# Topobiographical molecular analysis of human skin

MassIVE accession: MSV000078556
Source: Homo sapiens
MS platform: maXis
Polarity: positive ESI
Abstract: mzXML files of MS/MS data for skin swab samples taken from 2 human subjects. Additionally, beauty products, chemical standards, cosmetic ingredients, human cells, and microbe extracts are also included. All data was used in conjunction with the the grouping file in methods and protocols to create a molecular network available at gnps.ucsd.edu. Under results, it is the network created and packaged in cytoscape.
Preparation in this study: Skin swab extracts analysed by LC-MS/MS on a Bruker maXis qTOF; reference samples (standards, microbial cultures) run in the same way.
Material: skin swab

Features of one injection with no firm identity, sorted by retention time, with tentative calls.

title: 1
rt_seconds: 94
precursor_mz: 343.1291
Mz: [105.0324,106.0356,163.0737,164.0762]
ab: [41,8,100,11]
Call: Ion formula probably C13H24N2NaO5S+. This spectrum alone may not be enough to confirm it. Confidence 0.54.

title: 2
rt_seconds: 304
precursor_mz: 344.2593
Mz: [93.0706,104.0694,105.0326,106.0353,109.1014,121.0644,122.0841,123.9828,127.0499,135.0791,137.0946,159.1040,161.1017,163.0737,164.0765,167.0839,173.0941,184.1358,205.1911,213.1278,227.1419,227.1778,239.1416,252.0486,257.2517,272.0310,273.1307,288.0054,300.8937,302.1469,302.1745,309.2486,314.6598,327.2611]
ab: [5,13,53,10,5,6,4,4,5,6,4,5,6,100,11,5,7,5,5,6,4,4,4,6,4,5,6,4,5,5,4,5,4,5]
annotation: ["C7H9+","C4H10NO2+","C7H5O+",null,"C8H13+","C8H9O+",null,null,null,"C9H11O+","C9H13O+",null,null,"C10H11O2+",null,"C13H11+","C12H13O+",null,null,"C15H17O+","C16H19O+","C17H23+",null,null,null,null,null,null,null,null,null,null,null,null]
Call: Ion formula probably C22H34NO2+. Confidence 0.58.

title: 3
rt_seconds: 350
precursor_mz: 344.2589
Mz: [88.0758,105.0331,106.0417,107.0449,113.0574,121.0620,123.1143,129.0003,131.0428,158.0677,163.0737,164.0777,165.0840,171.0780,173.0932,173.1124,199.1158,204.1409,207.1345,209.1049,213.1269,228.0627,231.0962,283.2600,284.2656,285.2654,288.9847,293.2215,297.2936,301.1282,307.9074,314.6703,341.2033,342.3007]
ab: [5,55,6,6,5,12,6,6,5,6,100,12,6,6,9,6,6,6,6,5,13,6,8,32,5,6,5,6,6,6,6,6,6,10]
annotation: ["C4H10NO+","C7H5O+",null,null,"C6H9O2+",null,"C9H15+",null,null,null,"C10H11O2+",null,null,"C12H11O+","C12H13O+",null,null,null,"C13H19O2+",null,"C15H17O+",null,null,null,null,null,null,null,null,null,null,null,null,null]
Call: Ion formula probably C22H34NO2+. Confidence 0.63.

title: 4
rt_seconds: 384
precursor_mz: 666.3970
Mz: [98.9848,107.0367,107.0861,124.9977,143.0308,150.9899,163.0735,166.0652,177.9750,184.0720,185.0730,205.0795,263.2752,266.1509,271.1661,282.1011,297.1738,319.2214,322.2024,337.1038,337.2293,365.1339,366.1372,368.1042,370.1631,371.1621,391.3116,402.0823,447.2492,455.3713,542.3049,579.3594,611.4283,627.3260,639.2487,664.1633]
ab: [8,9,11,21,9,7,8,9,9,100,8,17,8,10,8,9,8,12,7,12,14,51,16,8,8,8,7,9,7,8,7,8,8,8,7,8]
annotation: ["H4O4P+",null,"C8H11+","C2H6O4P+",null,null,"C10H11O2+","C12H8N+",null,"C5H15NO4P+",null,null,null,null,null,null,null,"C20H31O3+","C18H28NO4+",null,null,null,null,"C13H23NO9P+","C14H29NO8P+",null,null,null,"C22H40O7P+","C27H51O5+","C24H49NO10P+","C29H56O9P+ (loss of C3H5NO2)",null,null,null,null]
Call: A weak lead: PC 24:2;O3, C32H60NO11P, [M+H]+. Confidence 0.58.

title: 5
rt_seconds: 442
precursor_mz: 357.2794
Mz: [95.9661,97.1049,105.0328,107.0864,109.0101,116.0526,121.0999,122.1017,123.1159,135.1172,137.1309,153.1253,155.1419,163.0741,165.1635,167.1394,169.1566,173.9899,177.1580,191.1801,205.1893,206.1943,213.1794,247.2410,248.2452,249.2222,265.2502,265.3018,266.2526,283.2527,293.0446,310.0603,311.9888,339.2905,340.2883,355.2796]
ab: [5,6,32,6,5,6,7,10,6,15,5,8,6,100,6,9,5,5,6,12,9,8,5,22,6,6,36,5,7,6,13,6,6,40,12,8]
annotation: [null,null,"C7H5O+","C8H11+",null,null,"C9H13+",null,"C9H15+","C10H15+","C10H17+","C10H17O+","C10H19O+","C10H11O2+","C12H21+",null,"C11H21O+",null,null,"C14H23+",null,null,null,"C18H31+",null,"C17H29O+","C18H33O+ (loss of C6H4O)",null,null,null,null,null,null,null,null,null]
Call: Ion formula probably C24H37O2+. Confidence 0.55.
Candidates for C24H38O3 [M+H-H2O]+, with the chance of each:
Canbisol, CCCCCCC(C)(C)c1cc(O)c2c(c1)OC(C)(C)C1CCC(O)CC21 14%
not listed 86%
